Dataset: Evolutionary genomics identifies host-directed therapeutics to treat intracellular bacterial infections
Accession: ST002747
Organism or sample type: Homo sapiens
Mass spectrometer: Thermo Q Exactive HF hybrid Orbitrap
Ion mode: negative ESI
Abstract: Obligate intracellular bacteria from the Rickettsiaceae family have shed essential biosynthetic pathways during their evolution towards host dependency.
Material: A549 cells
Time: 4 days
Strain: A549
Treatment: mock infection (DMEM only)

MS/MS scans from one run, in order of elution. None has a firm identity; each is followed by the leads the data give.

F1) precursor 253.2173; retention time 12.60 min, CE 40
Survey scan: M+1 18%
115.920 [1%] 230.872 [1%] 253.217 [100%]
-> Tentative composition C16H29O2-. A better scan would help confirm this.

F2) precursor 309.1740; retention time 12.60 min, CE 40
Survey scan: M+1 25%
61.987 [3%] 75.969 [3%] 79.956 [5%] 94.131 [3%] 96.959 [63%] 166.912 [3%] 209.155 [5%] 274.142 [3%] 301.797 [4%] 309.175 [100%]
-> Composition C14H29O5S-; not identified further. A better scan would help confirm this.

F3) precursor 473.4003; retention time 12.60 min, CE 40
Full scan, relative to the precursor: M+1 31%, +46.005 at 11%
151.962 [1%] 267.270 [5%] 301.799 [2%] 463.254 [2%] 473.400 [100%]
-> Tentative composition C31H53O3-.

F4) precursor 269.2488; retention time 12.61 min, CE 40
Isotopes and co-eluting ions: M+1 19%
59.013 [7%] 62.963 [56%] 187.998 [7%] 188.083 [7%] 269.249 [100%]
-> Tentative composition C17H33O2-.

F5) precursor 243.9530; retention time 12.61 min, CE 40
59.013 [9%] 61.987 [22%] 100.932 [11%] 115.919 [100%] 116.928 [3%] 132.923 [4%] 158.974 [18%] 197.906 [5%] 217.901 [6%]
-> Reads as inorganic or metal-containing ion.

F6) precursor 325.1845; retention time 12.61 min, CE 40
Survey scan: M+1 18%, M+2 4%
183.011 [42%][C8H7O3S-] 184.019 [3%] 197.027 [3%][C9H9O3S-] 325.184 [100%][C18H29O3S- precursor]
-> Tentatively 4-dodecan-6-ylbenzenesulfonic acid, CCCCCCC(CCCCC)c1ccc(S(=O)(=O)O)cc1 or a related isomer (C18H30O3S, [M-H]-).
Chance of each structure for C18H30O3S [M-H]-: 4-dodecan-3-ylbenzenesulfonic acid, CCCCCCCCCC(CC)c1ccc(S(=O)(=O)O)cc1 (30%) | 4-dodecan-2-ylbenzenesulfonic acid, CCCCCCCCCCC(C)c1ccc(S(=O)(=O)O)cc1 (9%) | 4-dodecan-6-ylbenzenesulfonic acid, CCCCCCC(CCCCC)c1ccc(S(=O)(=O)O)cc1 (3%) | 4-(4,6,8-trimethylnonan-3-yl)benzenesulfonic acid, CCC(c1ccc(S(=O)(=O)O)cc1)C(C)CC(C)CC(C)C (3%) | something else (55%)

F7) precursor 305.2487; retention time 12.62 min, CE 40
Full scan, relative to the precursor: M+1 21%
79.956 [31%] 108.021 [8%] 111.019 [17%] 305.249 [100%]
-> Tentative composition C20H33O2-. A better scan would help confirm this.

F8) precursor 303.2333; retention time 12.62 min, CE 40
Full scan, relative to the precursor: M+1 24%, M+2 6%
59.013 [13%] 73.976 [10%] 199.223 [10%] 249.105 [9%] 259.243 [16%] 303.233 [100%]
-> Likely formula C20H32O2 ([M-H]-, ion C20H31O2-).

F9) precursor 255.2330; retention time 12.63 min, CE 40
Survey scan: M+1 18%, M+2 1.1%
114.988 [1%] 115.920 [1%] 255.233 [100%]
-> Tentative composition C16H31O2-. A better scan would help confirm this.

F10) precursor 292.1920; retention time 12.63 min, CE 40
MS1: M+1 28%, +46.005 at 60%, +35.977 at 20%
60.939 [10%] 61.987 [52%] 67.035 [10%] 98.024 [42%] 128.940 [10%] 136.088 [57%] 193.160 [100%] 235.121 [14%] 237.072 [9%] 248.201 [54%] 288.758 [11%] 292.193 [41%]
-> Neutral losses: CO2 to 248.201.

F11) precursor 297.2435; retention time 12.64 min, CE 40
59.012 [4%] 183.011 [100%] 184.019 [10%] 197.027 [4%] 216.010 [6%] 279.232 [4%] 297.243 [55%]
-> Composition C18H33O3-; not identified further. The spectrum may be mixed.

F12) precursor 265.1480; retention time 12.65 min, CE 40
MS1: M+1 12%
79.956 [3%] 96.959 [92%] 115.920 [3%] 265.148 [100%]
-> Composition C12H25O4S-; not identified further. A better scan would help confirm this.

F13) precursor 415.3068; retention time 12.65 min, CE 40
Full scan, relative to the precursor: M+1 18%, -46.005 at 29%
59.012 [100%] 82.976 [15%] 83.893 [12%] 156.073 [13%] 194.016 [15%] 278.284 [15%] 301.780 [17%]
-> Tentative composition C23H43O6-. A better scan would help confirm this.

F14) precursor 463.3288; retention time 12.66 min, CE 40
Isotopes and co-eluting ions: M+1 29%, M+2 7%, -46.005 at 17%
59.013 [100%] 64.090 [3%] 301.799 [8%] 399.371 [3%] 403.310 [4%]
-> Tentative composition C24H47O8-. A better scan would help confirm this.

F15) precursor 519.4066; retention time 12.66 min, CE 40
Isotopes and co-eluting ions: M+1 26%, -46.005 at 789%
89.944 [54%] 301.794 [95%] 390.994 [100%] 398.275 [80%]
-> Tentative composition C32H55O5-. Much of the strong signal is not assigned to this ion.
